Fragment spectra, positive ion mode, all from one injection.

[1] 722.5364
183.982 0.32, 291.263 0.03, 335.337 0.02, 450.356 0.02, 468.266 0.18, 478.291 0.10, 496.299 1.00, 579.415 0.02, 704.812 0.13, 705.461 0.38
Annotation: Tentative composition C38H77NO9P+. This scan alone may not settle the call. Eluted at 823 s.

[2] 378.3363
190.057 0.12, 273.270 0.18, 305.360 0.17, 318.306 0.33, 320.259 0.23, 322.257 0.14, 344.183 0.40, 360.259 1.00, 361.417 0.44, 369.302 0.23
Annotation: The ion is C22H45NNaO2+. Another ion of the same compound would help confirm this. Some main peaks are unassigned, so the spectrum may be mixed. Eluted at 826 s.

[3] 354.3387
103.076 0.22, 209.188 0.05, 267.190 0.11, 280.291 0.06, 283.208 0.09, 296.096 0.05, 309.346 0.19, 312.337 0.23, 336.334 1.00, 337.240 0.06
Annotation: Tentative composition C22H44NO2+. This scan alone may not settle the call. Some main peaks are unassigned, so the spectrum may be mixed. Eluted at 827 s.

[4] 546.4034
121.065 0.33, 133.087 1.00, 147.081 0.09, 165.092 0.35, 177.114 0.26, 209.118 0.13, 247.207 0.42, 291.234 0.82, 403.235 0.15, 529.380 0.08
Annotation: Tentatively CCCCCCCCCc1ccc(OCCOCCOCCOCCOCCOCCOCCO)cc1 or a related isomer (C29H52O8, [M+NH4]+). Estimated probability 0.51. Eluted at 830 s.
Structure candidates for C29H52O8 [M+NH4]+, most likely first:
CCCCCCCCCc1ccc(OCCOCCOCCOCCOCCOCCOCCO)cc1, p=0.21
CCCCCCC(C)(C)c1ccc(OCCOCCOCCOCCOCCOCCOCCO)cc1, p=0.17
something else, p=0.62

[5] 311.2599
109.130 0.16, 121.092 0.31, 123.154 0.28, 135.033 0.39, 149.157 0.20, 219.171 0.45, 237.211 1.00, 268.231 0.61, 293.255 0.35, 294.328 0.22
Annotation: The ion is C19H35O3+. This scan alone may not settle the call. Some main peaks are unassigned, so the spectrum may be mixed. Eluted at 834 s.

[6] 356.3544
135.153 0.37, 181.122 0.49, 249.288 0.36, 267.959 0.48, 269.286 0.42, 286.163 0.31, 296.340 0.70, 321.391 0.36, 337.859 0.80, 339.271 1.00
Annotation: Tentative composition C22H46NO2+. Some main peaks are unassigned, so the spectrum may be mixed. Eluted at 839 s.

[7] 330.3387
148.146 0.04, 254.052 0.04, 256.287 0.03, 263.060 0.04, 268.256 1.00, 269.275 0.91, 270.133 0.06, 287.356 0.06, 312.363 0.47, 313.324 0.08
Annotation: Tentative composition C20H44NO2+. This scan alone may not settle the call. Some main peaks are unassigned, so the spectrum may be mixed. Eluted at 840 s.

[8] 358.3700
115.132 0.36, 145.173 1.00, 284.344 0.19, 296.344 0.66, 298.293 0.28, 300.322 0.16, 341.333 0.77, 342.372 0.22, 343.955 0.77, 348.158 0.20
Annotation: Tentative composition C22H48NO2+. Eluted at 842 s.

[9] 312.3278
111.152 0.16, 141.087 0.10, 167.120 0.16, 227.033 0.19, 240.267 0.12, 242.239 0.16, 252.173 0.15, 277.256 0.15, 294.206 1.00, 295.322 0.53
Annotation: Tentative composition C20H42NO+. This scan alone may not settle the call. Some main peaks are unassigned, so the spectrum may be mixed. Eluted at 846 s.

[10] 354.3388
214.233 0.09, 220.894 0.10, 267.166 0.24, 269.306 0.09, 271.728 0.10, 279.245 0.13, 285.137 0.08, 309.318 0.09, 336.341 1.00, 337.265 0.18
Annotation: Tentative composition C22H44NO2+. This scan alone may not settle the call. Some main peaks are unassigned, so the spectrum may be mixed. Eluted at 847 s.

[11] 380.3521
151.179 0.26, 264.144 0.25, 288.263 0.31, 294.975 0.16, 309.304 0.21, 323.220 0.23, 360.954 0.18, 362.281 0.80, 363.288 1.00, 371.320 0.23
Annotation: Tentative composition C22H47NNaO2+. Another ion of the same compound would help confirm this. Some main peaks are unassigned, so the spectrum may be mixed. Eluted at 853 s.

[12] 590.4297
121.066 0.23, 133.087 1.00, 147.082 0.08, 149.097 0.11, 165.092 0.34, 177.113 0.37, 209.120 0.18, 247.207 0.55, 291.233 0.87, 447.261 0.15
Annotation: Tentatively CCCCCCCCCc1ccc(OCCOCCOCCOCCOCCOCCOCCOCCO)cc1 or a related isomer (C31H56O9, [M+NH4]+). Estimated probability 0.52. Eluted at 853 s.
Structure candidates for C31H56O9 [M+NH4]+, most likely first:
CCCCCCCCCc1ccc(OCCOCCOCCOCCOCCOCCOCCOCCO)cc1, p=0.33
CCC(C)CCC(CC)c1ccc(OCCOCCOCCOCCOCCOCCOCCOCCO)cc1, p=0.04
CCCCCCC(C)(C)c1ccc(OCCOCCOCCOCCOCCOCCOCCOCCO)cc1, p=0.04
CCCCC(CCCC)c1ccc(OCCOCCOCCOCCOCCOCCOCCOCCO)cc1, p=0.03
something else, p=0.56

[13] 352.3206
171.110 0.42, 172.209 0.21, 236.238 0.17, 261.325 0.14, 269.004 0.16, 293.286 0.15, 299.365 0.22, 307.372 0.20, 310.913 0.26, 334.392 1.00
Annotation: Tentative composition C20H43NNaO2+. Another ion of the same compound would help confirm this. Some main peaks are unassigned, so the spectrum may be mixed. Eluted at 855 s.

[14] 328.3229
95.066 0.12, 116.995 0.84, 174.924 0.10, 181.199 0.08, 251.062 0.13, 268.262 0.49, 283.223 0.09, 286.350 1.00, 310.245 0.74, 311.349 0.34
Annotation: Tentative composition C20H42NO2+. Some main peaks are unassigned, so the spectrum may be mixed. Eluted at 855 s.

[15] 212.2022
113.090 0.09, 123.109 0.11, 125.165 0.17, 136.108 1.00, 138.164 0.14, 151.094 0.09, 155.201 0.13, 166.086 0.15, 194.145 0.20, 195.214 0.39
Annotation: Tentative composition C13H26NO+. This scan alone may not settle the call. Some main peaks are unassigned, so the spectrum may be mixed. Eluted at 856 s.

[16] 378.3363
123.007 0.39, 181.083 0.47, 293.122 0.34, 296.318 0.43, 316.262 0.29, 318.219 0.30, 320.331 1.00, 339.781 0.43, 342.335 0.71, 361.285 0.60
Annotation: Tentative composition C22H45NNaO2+. Another ion of the same compound would help confirm this. Some main peaks are unassigned, so the spectrum may be mixed. Eluted at 857 s.

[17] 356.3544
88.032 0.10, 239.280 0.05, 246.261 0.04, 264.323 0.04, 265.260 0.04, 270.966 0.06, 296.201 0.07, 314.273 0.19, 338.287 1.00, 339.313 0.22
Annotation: Tentative composition C22H46NO2+. Some main peaks are unassigned, so the spectrum may be mixed. Eluted at 860 s.

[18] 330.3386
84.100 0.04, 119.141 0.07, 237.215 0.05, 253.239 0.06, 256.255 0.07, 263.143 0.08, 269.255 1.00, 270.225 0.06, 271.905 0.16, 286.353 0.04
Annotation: Tentative composition C20H44NO2+. Some main peaks are unassigned, so the spectrum may be mixed. Eluted at 860 s.

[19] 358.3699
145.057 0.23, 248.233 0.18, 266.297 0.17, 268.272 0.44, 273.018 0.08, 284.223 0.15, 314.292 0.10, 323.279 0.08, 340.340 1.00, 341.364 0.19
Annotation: Tentative composition C22H48NO2+. Eluted at 862 s.

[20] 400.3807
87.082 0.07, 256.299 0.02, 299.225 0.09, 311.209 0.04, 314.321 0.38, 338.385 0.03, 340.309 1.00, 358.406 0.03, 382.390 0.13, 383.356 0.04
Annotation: The ion is C24H50NO3+. Some main peaks are unassigned, so the spectrum may be mixed. Eluted at 863 s.

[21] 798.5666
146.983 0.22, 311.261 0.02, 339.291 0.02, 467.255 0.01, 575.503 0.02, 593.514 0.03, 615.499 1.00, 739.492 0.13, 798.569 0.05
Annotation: Precursor loses C3H9N to 739.492. C42H82NNaO9P+; most likely C42H82NO9P as [M+Na]+. No structure assigned. Estimated probability 0.76. Eluted at 863 s.

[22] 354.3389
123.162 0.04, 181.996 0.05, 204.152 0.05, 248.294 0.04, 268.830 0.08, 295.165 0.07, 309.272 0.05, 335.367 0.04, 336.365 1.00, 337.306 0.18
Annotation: The ion is C22H44NO2+. This scan alone may not settle the call. Some main peaks are unassigned, so the spectrum may be mixed. Eluted at 872 s.

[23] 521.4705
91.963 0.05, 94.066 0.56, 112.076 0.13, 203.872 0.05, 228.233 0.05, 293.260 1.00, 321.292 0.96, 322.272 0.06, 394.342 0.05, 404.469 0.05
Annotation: By mass alone: 112.076 C6H10NO+, 94.066 C6H8N+. Tentative formulas, best first: C32H61N2O3+, score 0.80. The first would be C32H60N2O3 as [M+H]+. Eluted at 875 s.

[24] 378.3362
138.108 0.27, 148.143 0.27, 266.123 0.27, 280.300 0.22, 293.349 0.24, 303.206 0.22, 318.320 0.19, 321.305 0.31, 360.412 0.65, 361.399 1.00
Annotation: Tentative composition C22H45NNaO2+. Another ion of the same compound would help confirm this. Some main peaks are unassigned, so the spectrum may be mixed. Eluted at 878 s.

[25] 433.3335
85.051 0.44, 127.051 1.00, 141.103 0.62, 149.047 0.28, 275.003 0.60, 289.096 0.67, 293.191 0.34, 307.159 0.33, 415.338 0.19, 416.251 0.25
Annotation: Tentative composition C27H45O4+. This scan alone may not settle the call. Some main peaks are unassigned, so the spectrum may be mixed. Eluted at 878 s.

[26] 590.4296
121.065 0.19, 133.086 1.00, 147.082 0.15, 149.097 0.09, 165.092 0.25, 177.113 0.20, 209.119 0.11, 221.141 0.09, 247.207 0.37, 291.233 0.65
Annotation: Tentatively CCCCCCCCCc1ccc(OCCOCCOCCOCCOCCOCCOCCOCCO)cc1 or a related isomer (C31H56O9, [M+NH4]+). Estimated probability 0.52. Eluted at 879 s.
Structure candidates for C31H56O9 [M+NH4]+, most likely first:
CCCCCCCCCc1ccc(OCCOCCOCCOCCOCCOCCOCCOCCO)cc1, p=0.33
CCC(C)CCC(CC)c1ccc(OCCOCCOCCOCCOCCOCCOCCOCCO)cc1, p=0.04
CCCCCCC(C)(C)c1ccc(OCCOCCOCCOCCOCCOCCOCCOCCO)cc1, p=0.04
CCCCC(CCCC)c1ccc(OCCOCCOCCOCCOCCOCCOCCOCCO)cc1, p=0.03
something else, p=0.56

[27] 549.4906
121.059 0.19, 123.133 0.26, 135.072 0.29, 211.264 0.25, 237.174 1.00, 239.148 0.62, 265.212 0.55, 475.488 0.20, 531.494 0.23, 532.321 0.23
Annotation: The ion is C35H65O4+. This scan alone may not settle the call. Some main peaks are unassigned, so the spectrum may be mixed. Eluted at 884 s.

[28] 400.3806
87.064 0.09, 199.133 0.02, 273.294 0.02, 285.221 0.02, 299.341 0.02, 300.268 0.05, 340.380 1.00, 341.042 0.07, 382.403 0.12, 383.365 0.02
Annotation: The ion is C24H50NO3+. Eluted at 884 s.

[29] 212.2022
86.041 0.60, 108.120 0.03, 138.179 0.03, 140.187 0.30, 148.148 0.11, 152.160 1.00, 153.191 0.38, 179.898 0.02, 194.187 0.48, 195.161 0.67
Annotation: Tentative composition C13H26NO+. This scan alone may not settle the call. Some main peaks are unassigned, so the spectrum may be mixed. Eluted at 886 s.

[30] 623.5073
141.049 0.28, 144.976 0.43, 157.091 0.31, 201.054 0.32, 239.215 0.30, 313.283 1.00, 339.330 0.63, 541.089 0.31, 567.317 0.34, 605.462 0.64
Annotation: The ion is C41H67O4+. This scan alone may not settle the call. Some main peaks are unassigned, so the spectrum may be mixed. Eluted at 886 s.

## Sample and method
Species: Homo sapiens
MS platform: LTQ Orbitrap Velos
Time: 48 h
Strain: HEK293T
Treatment: viral protein NSP8 plasmid
Material: cells
Data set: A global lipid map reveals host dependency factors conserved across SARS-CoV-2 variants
